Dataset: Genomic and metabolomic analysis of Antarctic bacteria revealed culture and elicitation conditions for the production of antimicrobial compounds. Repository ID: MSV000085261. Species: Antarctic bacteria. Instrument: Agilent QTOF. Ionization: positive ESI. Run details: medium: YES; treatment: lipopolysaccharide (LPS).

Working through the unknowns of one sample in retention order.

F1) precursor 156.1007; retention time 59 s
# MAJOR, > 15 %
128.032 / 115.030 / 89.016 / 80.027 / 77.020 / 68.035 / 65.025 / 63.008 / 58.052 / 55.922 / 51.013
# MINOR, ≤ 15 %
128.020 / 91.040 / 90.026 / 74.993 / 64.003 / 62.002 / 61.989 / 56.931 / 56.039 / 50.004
Best ion formula, uncertain: C8H14NO2+. This scan alone may not settle the call. Some main peaks are unassigned, so the spectrum may be mixed.

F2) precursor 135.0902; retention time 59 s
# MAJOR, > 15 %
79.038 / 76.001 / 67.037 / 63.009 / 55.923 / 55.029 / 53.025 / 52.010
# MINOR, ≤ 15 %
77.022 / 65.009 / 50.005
Best ion formula, uncertain: C8H11N2+. This scan alone may not settle the call. Some main peaks are unassigned, so the spectrum may be mixed.

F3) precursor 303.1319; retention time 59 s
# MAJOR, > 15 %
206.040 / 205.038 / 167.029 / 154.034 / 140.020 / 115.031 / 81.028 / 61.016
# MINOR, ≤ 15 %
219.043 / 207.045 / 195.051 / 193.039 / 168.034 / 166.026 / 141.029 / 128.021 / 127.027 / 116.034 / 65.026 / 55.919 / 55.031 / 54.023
Best ion formula, uncertain: C16H19N2O4+. Another ion of the same compound would help confirm this. Some main peaks are unassigned, so the spectrum may be mixed.
